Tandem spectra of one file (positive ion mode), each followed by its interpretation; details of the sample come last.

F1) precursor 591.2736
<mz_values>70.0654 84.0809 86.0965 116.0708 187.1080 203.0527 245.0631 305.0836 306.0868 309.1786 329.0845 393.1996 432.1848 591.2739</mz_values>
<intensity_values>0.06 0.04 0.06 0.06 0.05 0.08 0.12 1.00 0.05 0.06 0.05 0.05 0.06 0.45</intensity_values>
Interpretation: Assigned ions: 309.1786 C14H26N2NaO4+, 245.0631 C8H14NaO7+, 203.0527 C6H12NaO6+. Ion formula probably C24H44N2NaO13+. Confidence 0.51. Retention time: 2.0 min.

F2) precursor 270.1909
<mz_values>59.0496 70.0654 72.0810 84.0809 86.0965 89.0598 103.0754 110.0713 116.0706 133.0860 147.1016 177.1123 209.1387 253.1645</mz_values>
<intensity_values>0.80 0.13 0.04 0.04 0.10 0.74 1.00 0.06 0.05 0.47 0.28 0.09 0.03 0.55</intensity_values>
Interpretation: Neutral losses: NH3 to 253.1645. Main product ions: 103.0754 C5H11O2+, 59.0496 C3H7O+. [M+NH4]+ of C11H24O6, probably 2,5,8,11,14-Pentaoxahexadecan-16-ol, COCCOCCOCCOCCOCCO. Confidence 0.90. Retention time: 2.0 min.
Ranked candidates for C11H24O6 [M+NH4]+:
90% 2,5,8,11,14-Pentaoxahexadecan-16-ol, COCCOCCOCCOCCOCCO
10% not listed

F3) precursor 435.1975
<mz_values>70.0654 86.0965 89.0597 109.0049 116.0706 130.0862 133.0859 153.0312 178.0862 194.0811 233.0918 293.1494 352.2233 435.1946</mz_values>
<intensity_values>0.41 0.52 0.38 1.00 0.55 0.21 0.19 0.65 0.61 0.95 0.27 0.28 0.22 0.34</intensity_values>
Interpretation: By mass alone: 116.0706 C5H10NO2+, 86.0965 C5H12N+, 70.0654 C4H8N+. Commonly read as 86.0965 (leucine or isoleucine immonium), 70.0654 (proline immonium), though other structures fit. No formula scored well. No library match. Retention time: 2.0 min.

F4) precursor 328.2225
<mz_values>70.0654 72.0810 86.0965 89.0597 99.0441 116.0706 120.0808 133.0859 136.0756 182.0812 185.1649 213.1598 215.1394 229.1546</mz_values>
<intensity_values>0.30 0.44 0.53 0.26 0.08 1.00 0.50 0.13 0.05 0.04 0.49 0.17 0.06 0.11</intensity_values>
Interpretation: Assigned ions: 116.0706 C5H10NO2+, 86.0965 C5H12N+. Tentatively Leu-Val-Pro, CC(C)CC(N)C(=O)NC(C(=O)N1CCCC1C(=O)O)C(C)C or a related isomer (C16H29N3O4, [M+H]+). Confidence 0.52. Retention time: 2.0 min.
Ranked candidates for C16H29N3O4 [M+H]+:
10% Ile-Val-Pro, CCC(C)C(N)C(=O)NC(C(=O)N1CCCC1C(=O)O)C(C)C
8% Val-Ile-Pro, CCC(C)C(NC(=O)C(N)C(C)C)C(=O)N1CCCC1C(=O)O
6% Leu-Val-Pro, CC(C)CC(N)C(=O)NC(C(=O)N1CCCC1C(=O)O)C(C)C
4% Val-Leu-Pro, CC(C)CC(NC(=O)C(N)C(C)C)C(=O)N1CCCC1C(=O)O
72% not listed

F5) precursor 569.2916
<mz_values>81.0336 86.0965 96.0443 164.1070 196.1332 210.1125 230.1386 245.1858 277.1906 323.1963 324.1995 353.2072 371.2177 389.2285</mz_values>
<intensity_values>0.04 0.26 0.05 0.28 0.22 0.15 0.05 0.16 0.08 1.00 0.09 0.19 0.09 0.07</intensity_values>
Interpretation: Ion formula probably C25H41N6O9+. Another ion of the same compound would help confirm this. Confidence 0.84. Retention time: 2.0 min.

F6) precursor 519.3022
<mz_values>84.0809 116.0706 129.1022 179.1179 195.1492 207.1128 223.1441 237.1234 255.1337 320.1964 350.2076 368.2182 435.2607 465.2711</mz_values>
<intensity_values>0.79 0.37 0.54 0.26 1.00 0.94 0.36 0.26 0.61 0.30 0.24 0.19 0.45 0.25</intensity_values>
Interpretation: Neutral losses: 3 H2O to 465.2711. Main product ions: 255.1337 C12H19N2O4+, 207.1128 C11H15N2O2+, 195.1492 C11H19N2O+, 84.0809 C5H10N+. Ion C23H43N4O9+, likely [M+H]+ of C23H42N4O9; structure open. Confidence 0.79. Retention time: 2.0 min.

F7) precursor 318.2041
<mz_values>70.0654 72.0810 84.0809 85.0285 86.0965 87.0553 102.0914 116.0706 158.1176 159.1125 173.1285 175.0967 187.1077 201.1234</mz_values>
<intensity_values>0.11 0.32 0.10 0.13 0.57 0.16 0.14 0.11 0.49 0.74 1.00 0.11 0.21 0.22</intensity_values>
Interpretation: Assigned ions: 201.1234 C9H17N2O3+, 173.1285 C8H17N2O2+, 159.1125 C7H15N2O2+, 158.1176 C8H16NO2+, 86.0965 C5H12N+, 72.0810 C4H10N+. Tentatively Ser-Val-Leu, CC(C)CC(NC(=O)C(NC(=O)C(N)CO)C(C)C)C(=O)O or a related isomer (C14H27N3O5, [M+H]+). Likely class: Carboxylic acids and derivatives. Confidence 0.51. Retention time: 2.0 min.
Ranked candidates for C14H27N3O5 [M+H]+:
20% Ser-Val-Ile, CCC(C)C(NC(=O)C(NC(=O)C(N)CO)C(C)C)C(=O)O
15% Ser-Val-Leu, CC(C)CC(NC(=O)C(NC(=O)C(N)CO)C(C)C)C(=O)O
7% Ser-Leu-Val, CC(C)CC(NC(=O)C(N)CO)C(=O)NC(C(=O)O)C(C)C
58% not listed

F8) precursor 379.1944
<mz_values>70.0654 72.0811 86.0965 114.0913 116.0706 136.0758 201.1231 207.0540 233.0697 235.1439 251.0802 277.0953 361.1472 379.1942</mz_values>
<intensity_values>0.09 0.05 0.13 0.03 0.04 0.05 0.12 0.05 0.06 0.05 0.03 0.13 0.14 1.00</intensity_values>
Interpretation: By mass alone: 86.0965 C5H12N+, 72.0811 C4H10N+, 70.0654 C4H8N+. Commonly read as 86.0965 (leucine or isoleucine immonium), 70.0654 (proline immonium), though other structures fit. No formula scored well. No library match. Retention time: 2.0 min.

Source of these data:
Species: Homo sapiens
MS platform: Q Exactive
Study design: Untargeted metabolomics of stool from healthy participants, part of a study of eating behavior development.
Material: stool
Method: C18 RP-UHPLC, Q Exactive, positive mode
Clinical group: healthy
Extract: ethanol-water (9:1)
Project: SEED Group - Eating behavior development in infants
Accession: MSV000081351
